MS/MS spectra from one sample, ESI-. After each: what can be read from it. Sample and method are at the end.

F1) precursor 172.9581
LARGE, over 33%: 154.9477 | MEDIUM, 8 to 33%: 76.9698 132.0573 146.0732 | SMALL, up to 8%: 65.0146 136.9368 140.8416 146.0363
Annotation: Candidate ion formulas, none certain: C5H2ClN2OS- (score 0.22, explains 41%). Mass differences fit H2O to 154.9477. The spectrum may be mixed. It comes off at 0.6 min. CE 77.

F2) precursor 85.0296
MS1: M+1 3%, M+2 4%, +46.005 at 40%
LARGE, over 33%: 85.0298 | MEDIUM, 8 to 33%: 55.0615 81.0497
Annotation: Tentative composition C4H5O2-. A better scan would help confirm this. It comes off at 0.7 min. CE 77.

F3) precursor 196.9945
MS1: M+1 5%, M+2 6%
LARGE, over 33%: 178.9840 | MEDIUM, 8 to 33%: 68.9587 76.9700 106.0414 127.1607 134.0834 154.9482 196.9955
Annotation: Likely inorganic or metal-containing ion. A better scan would help confirm this. It comes off at 0.7 min. CE 77.

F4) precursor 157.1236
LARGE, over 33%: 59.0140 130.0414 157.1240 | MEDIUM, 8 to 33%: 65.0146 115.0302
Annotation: Likely formula C9H18O2 ([M-H]-, ion C9H17O2-). The spectrum may be mixed. It comes off at 0.6 min. CE 77.

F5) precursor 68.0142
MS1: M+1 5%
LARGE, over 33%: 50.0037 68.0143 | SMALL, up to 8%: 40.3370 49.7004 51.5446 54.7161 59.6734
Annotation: Likely formula C3H3NO ([M-H]-, ion C3H2NO-). A better scan would help confirm this. It comes off at 0.6 min. CE 77.

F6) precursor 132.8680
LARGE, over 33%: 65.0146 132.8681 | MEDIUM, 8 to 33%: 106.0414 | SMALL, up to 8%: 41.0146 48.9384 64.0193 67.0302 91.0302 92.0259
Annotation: No confident match or formula. It comes off at 0.7 min. CE 77.

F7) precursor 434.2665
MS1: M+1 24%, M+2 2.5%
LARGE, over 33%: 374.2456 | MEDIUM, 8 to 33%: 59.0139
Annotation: Fragment formulas: 374.2456 C21H32N3O3-, 59.0139 C2H3O2-. Likely formula C21H33N3O3 ([M+CH3COO]-, ion C23H36N3O5-). Class: Benzene and substituted derivatives. It comes off at 0.7 min. CE 77.
Possible structures for C21H33N3O3 [M+CH3COO]- (probability): CC(C)(C)C(=O)Nc1cc(NC(=O)C(C)(C)C)cc(NC(=O)C(C)(C)C)c1, p=0.49; N-[3,5-bis(3-methylbutanoylamino)phenyl]-3-methylbutanamide, CC(C)CC(=O)Nc1cc(NC(=O)CC(C)C)cc(NC(=O)CC(C)C)c1, p=0.04; none of these, p=0.47

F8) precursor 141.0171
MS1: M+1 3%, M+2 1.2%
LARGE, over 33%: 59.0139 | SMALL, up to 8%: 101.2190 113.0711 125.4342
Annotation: Tentative composition C4H6NaO4-. Another ion of the same compound would help confirm this. It comes off at 0.6 min. CE 77.

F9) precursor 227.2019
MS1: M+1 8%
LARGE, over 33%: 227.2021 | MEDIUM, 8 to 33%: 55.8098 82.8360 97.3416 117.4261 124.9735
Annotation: Composition C14H27O2-; not identified further. A better scan would help confirm this. It comes off at 0.6 min. CE 77.

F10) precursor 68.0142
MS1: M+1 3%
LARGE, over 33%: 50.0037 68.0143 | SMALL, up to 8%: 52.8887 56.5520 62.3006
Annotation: Likely formula C3H3NO ([M-H]-, ion C3H2NO-). A better scan would help confirm this. It comes off at 0.6 min. CE 77.
Possible structures for C3H3NO [M-H]- (probability): 2-aminocycloprop-2-en-1-one, Nc1cc1=O, p=0.12; Propiolamide, C#CC(N)=O, p=0.05; 2-hydroxyprop-2-enenitrile, C=C(O)C#N, p=0.03; none of these, p=0.80

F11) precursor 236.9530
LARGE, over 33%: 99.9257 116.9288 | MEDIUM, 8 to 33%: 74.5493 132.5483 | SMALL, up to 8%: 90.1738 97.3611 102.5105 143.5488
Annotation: Likely inorganic or metal-containing ion. A better scan would help confirm this. It comes off at 0.6 min. CE 77.

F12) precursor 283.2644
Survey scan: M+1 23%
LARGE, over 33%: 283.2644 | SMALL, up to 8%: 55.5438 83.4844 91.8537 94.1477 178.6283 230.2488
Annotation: Composition C18H35O2-; not identified further. A better scan would help confirm this. It comes off at 0.6 min. CE 77.

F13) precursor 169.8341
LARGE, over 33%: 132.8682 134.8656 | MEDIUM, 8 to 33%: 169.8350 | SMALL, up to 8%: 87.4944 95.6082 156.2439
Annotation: Likely inorganic or metal-containing ion. A better scan would help confirm this. It comes off at 0.6 min. CE 77.

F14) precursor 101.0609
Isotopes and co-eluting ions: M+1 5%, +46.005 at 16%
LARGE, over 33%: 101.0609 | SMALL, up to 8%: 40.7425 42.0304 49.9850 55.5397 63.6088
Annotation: Tentative composition C5H9O2-. A better scan would help confirm this. It comes off at 0.6 min. CE 77.

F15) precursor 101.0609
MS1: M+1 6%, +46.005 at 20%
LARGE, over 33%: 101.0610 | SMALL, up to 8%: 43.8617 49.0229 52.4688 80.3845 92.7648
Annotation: Composition C5H9O2-; not identified further. A better scan would help confirm this. It comes off at 0.7 min. CE 77.

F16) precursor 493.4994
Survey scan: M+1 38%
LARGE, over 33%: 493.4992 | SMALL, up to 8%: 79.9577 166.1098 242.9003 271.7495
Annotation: Tentative composition C33H65O2-. It comes off at 0.7 min. CE 77.

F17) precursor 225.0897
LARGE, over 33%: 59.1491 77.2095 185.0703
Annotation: Composition C11H9N6-; not identified further. A better scan would help confirm this. Much of the strong signal is not assigned to this ion. It comes off at 0.6 min. CE 77.

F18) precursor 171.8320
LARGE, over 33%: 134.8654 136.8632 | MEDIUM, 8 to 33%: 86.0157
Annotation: Likely inorganic or metal-containing ion. A better scan would help confirm this. The spectrum may be mixed. It comes off at 0.6 min. CE 77.

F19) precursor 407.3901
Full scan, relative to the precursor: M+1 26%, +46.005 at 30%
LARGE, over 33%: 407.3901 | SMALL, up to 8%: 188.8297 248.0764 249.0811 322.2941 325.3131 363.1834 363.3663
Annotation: Tentative composition C27H51O2-. A better scan would help confirm this. It comes off at 0.7 min. CE 77.

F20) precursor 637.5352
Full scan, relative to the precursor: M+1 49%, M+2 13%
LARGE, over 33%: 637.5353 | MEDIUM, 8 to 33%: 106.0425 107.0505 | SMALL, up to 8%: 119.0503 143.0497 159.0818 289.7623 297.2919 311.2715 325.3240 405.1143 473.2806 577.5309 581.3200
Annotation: Peaks explained: 159.0818 C11H11O-, 143.0497 C10H7O-, 119.0503 C8H7O-, 107.0505 C7H7O-. [M-H]- of C46H70O, probably 2-octaprenylphenol, CC(C)=CCCC(C)=CCCC(C)=CCCC(C)=CCCC(C)=CCCC(C)=CCCC(C)=CCCC(C)=CCc1ccccc1O. Class: Prenol lipids. It comes off at 0.7 min. CE 77.
Possible structures for C46H70O [M-H]- (probability): 2-octaprenylphenol, CC(C)=CCCC(C)=CCCC(C)=CCCC(C)=CCCC(C)=CCCC(C)=CCCC(C)=CCCC(C)=CCc1ccccc1O, p=0.70; none of these, p=0.30

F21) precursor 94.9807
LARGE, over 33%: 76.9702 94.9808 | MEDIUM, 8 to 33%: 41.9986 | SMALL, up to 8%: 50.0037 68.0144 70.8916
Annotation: Composition CH3O3S-; not identified further. A better scan would help confirm this. It comes off at 0.6 min. CE 77.
Possible structures for CH4O3S [M-H]- (probability): Methanesulfonic acid, CS(=O)(=O)O, p=0.26; C=S(=O)(O)O, p=0.03; none of these, p=0.71

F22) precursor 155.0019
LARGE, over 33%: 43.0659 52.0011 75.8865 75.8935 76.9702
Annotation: Tentative composition C3H7O5S-. A better scan would help confirm this. It comes off at 0.6 min. CE 77.

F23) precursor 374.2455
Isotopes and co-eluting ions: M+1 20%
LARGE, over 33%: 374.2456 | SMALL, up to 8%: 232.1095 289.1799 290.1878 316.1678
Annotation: Fragment formulas: 290.1878 C16H24N3O2-, 232.1095 C12H14N3O2-. [M-H]- of C21H33N3O3; best candidate, uncertain: CC(C)(C)C(=O)Nc1cc(NC(=O)C(C)(C)C)cc(NC(=O)C(C)(C)C)c1. Class: Benzene and substituted derivatives. It comes off at 0.7 min. CE 77.
Possible structures for C21H33N3O3 [M-H]- (probability): CC(C)(C)C(=O)Nc1cc(NC(=O)C(C)(C)C)cc(NC(=O)C(C)(C)C)c1, p=0.55; none of these, p=0.45

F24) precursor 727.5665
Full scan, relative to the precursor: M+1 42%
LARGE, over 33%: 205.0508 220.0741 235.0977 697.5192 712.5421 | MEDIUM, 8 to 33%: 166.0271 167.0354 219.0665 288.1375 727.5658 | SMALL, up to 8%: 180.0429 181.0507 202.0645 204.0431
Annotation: Fragments: 697.5192 C47H69O4-, 235.0977 C13H15O4-, 205.0508 C11H9O4-. Tentative composition C49H75O4-. It comes off at 0.7 min. CE 77.
Possible structures for C49H76O4 [M-H]- (probability): ubiquinol-8, COc1c(O)c(C)c(CC=C(C)CCC=C(C)CCC=C(C)CCC=C(C)CCC=C(C)CCC=C(C)CCC=C(C)CCC=C(C)C)c(O)c1OC, p=0.43; none of these, p=0.57

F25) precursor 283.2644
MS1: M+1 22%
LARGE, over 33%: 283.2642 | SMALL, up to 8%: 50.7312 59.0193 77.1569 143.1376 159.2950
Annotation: Tentative composition C18H35O2-. A better scan would help confirm this. It comes off at 0.6 min. CE 77.

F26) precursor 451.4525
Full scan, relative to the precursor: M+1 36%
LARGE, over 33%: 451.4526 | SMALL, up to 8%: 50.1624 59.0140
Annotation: Composition C30H59O2-; not identified further. A better scan would help confirm this. It comes off at 0.7 min. CE 77.

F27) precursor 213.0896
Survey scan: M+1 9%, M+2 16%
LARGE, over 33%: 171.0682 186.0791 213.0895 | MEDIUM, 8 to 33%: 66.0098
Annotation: Fragment formulas: 186.0791 C9H8N5-, 171.0682 C9H7N4-. Likely formula C10H10N6 ([M-H]-, ion C10H9N6-). It comes off at 0.6 min. CE 77.

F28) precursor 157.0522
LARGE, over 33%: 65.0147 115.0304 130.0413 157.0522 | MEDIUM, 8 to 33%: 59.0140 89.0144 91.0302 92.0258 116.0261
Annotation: Main product ions: 130.0413 C7H4N3-, 91.0302 C5H3N2-, 65.0147 C3HN2-. Likely formula C8H6N4 ([M-H]-, ion C8H5N4-). The spectrum may be mixed. It comes off at 0.6 min. CE 77.

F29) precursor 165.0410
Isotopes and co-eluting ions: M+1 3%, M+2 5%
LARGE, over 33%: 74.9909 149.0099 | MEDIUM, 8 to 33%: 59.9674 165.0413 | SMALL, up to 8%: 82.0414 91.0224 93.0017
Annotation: Candidate ion formulas, none certain: C6H13OS2- (score 0.41, explains 73%). It comes off at 0.7 min. CE 77.

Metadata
Organism or sample type: Escherichia coli
Mass spectrometer: Thermo Orbitrap Exploris 240
Run details: dose: 4x MIC; time: 4 h; strain: clinical isolate; material: bacterial cell pellet
Title: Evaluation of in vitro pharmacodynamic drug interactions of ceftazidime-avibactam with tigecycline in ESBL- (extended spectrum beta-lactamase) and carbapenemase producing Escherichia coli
